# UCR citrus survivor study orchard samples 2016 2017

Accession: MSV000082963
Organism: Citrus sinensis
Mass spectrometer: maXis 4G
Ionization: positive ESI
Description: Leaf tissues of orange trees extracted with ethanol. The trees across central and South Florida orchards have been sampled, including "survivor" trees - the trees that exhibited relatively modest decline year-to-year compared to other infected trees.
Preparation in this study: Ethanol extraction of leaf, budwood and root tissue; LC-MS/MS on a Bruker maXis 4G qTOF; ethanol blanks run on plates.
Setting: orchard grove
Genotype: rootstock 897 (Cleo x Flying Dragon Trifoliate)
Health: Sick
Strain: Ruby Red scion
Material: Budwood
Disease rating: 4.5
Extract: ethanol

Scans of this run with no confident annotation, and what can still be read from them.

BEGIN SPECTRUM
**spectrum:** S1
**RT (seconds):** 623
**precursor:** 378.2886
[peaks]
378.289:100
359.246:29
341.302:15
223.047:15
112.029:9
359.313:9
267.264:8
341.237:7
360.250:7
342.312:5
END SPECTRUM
Neutral losses: HCl to 342.312.

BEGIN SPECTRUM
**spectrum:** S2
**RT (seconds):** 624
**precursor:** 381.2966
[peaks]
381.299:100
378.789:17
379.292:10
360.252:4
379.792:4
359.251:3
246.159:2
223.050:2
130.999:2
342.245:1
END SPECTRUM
The ion is C21H42NaO4+. Another ion of the same compound would help confirm this.

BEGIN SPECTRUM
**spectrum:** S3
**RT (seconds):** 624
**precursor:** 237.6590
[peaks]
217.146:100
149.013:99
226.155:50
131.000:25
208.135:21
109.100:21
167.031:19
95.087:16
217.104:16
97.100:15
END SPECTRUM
No annotation.

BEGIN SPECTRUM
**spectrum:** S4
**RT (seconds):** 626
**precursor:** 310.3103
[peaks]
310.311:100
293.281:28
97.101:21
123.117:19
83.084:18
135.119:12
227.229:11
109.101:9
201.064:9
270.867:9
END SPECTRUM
Likely formula C20H39NO ([M+H]+, ion C20H40NO+).

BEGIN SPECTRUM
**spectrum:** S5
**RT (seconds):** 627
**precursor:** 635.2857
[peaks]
635.286:100 C37H39N4O6+ (precursor)
547.270:11 C34H35N4O3+
575.266:11 C35H35N4O4+
475.210:8
576.272:6
474.203:4
476.214:4
446.211:3
432.195:3 C30H26NO2+
447.215:2
END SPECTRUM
Likely formula C37H38N4O6 ([M+H]+, ion C37H39N4O6+). Class: Tetrapyrroles and derivatives. This scan alone may not settle the call.

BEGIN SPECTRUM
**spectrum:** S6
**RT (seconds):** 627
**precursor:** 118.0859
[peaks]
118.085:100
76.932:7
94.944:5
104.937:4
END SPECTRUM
The ion is C5H12NO2+. This scan alone may not settle the call.

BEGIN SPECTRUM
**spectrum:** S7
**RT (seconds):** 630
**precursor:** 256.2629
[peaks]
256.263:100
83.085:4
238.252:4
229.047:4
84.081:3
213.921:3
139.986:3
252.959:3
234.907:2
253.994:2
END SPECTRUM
Best ion formula, uncertain: C16H34NO+.

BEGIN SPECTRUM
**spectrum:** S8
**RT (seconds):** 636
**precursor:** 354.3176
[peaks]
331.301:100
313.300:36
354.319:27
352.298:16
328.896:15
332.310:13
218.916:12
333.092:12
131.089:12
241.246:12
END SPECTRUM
Not annotated.

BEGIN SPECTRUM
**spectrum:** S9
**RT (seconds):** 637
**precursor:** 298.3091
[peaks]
256.264:100 C16H34NO+
298.312:57 C19H40NO+ (precursor)
257.270:19
251.905:7
116.107:6 C6H14NO+
278.919:5
268.873:5
254.170:5
145.154:4
233.899:4
END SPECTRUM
Likely formula C19H39NO ([M+H]+, ion C19H40NO+). Class: Fatty Acyls. This scan alone may not settle the call.
Candidates for C19H39NO [M+H]+, with the chance of each: Palmitoylisopropylamide, CCCCCCCCCCCCCCCC(=O)NC(C)C (0.30); Hexadecanoic acid propylamide, CCCCCCCCCCCCCCCC(=O)NCCC (0.03); none of these (0.67)

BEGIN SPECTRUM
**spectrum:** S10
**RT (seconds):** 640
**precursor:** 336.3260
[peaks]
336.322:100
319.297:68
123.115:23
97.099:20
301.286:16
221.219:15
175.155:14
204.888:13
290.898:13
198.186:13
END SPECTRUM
Best ion formula, uncertain: C22H42NO+.

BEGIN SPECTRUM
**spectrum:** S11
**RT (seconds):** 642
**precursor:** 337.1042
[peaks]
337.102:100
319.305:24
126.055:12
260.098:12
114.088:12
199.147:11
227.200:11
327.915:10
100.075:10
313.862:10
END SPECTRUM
Best ion formula, uncertain: C18H18NaO5+. This scan alone may not settle the call.

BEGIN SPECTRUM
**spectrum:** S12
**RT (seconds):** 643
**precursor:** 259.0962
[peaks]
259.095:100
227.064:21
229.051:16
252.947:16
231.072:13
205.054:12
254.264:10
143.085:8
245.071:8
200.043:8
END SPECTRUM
Best ion formula, uncertain: C15H15O4+.

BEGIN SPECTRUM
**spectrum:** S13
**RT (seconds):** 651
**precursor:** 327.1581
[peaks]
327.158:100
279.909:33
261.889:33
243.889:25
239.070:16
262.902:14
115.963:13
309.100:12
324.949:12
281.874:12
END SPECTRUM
Best ion formula, uncertain: C20H23O4+. This scan alone may not settle the call. Much of the strong signal is not assigned to this ion.

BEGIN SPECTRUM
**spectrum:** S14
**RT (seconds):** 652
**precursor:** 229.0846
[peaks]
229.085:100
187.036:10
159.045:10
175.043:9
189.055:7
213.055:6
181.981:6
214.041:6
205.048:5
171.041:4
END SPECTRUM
The ion is C14H13O3+. This scan alone may not settle the call.

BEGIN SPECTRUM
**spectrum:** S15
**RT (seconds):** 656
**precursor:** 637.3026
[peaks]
637.302:100 C37H41N4O6+ (precursor)
559.273:23 C35H35N4O3+
619.294:21 C37H39N4O5+
560.279:11
620.302:8
587.253:7
503.243:6
621.297:6
516.245:4 C30H34N3O5+
421.245:3
END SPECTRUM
Best ion formula, uncertain: C37H41N4O6+. This scan alone may not settle the call.
